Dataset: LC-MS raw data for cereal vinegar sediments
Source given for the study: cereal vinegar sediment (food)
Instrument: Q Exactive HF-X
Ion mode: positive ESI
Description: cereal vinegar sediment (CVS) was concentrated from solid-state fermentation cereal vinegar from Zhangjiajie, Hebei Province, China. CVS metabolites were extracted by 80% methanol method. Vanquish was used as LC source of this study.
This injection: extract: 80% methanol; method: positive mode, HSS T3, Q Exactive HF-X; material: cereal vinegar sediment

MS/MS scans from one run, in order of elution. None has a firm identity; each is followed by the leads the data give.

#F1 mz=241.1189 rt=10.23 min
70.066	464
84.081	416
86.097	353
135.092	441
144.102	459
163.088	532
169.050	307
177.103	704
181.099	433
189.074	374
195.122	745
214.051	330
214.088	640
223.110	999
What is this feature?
Ion C11H17N2O4+, likely [M+H]+ of C11H16N2O4; structure open. (p = 0.77).
Peak formulas, by exact mass: 177.103: C10H13N2O+ | 169.050: C8H9O4+ | 163.088: C9H11N2O+ | 144.102: C7H14NO2+ | 135.092: C8H11N2+ | 86.097: C5H12N+ | 84.081: C5H10N+ | 70.066: C4H8N+

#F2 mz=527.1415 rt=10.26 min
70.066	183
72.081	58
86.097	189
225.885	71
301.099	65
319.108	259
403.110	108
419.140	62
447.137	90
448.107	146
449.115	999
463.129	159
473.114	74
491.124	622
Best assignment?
Precursor loses 2 H2O to 491.124, CH2O2 + H2O to 463.129. Small ions: 86.097 C5H12N+, 72.081 C4H10N+, 70.066 C4H8N+.

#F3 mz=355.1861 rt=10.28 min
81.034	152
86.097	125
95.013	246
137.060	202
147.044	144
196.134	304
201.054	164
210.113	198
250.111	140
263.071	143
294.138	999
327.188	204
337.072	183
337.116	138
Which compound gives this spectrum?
Ion formula probably C17H27N2O6+. This scan alone may not settle the call.

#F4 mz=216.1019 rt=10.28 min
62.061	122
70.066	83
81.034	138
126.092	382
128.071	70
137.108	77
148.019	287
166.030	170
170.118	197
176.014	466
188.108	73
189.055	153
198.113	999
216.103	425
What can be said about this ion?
Ion formula probably C13H14NO2+. Possibly formed in the source.

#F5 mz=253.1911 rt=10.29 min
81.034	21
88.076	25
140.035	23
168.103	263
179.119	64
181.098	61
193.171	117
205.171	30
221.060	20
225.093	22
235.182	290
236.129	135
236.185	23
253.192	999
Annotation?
Ion formula probably C14H25N2O2+. (p = 0.71).
Peak formulas, by exact mass: 253.192: C14H25N2O2+ precursor | 235.182: C14H23N2O+ | 205.171: C13H21N2+ | 193.171: C12H21N2+ | 181.098: C9H13N2O2+ | 179.119: C10H15N2O+ | 168.103: C9H14NO2+ | 88.076: C4H10NO+ | 81.034: C5H5O+

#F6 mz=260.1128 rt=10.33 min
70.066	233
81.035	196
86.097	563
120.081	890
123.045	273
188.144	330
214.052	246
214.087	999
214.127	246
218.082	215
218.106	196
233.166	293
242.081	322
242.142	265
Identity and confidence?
Small ions: 123.045 C7H7O2+, 120.081 C8H10N+, 86.097 C5H12N+, 70.066 C4H8N+.

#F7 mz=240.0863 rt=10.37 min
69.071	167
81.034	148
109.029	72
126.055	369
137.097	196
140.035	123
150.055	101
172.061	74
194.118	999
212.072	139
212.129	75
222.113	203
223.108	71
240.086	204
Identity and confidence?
Ion formula probably C11H14NO5+.

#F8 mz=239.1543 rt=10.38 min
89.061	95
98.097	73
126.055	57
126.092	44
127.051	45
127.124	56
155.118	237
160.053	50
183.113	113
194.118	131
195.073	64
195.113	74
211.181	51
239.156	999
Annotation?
Small ions: 98.097 C6H12N+, 89.061 C4H9O2+.

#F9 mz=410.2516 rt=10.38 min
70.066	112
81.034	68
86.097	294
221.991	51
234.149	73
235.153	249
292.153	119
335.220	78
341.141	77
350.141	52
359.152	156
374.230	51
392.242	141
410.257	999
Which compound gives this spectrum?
Precursor loses H2O to 392.242. Small ions: 86.097 C5H12N+, 81.034 C5H5O+, 70.066 C4H8N+.

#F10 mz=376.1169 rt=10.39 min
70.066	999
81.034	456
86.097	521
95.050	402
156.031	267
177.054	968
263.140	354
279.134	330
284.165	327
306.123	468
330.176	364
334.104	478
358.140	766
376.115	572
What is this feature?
Small ions: 95.050 C6H7O+, 86.097 C5H12N+, 81.034 C5H5O+, 70.066 C4H8N+.

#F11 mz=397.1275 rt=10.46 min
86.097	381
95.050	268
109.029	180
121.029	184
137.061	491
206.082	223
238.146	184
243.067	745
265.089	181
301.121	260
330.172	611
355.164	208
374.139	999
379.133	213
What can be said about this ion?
Small ions: 137.061 C8H9O2+, 109.029 C6H5O2+, 95.050 C6H7O+, 86.097 C5H12N+.

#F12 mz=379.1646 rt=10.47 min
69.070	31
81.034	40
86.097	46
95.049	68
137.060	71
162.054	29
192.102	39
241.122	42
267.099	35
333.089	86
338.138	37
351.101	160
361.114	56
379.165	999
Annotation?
Small ions: 95.049 C6H7O+, 86.097 C5H12N+, 81.034 C5H5O+, 69.070 C5H9+.

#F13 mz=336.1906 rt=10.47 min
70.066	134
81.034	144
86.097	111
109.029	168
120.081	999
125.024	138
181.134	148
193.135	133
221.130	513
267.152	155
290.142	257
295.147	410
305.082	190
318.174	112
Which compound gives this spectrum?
Small ions: 125.024 C6H5O3+, 120.081 C8H10N+, 109.029 C6H5O2+, 86.097 C5H12N+, 81.034 C5H5O+.

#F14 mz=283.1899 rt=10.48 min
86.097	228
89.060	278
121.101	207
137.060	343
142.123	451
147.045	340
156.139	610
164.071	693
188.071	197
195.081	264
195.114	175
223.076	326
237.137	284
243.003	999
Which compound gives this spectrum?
Small ions: 121.101 C9H13+, 89.060 C4H9O2+, 86.097 C5H12N+.

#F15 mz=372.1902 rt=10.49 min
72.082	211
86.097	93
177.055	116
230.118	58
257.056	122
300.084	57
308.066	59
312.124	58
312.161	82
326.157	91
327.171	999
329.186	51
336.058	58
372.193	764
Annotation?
Precursor loses CH3NO to 327.171. Small ions: 86.097 C5H12N+, 72.082 C4H10N+. Candidate ion formulas, none certain: C20H26N3O4+ 0.12.
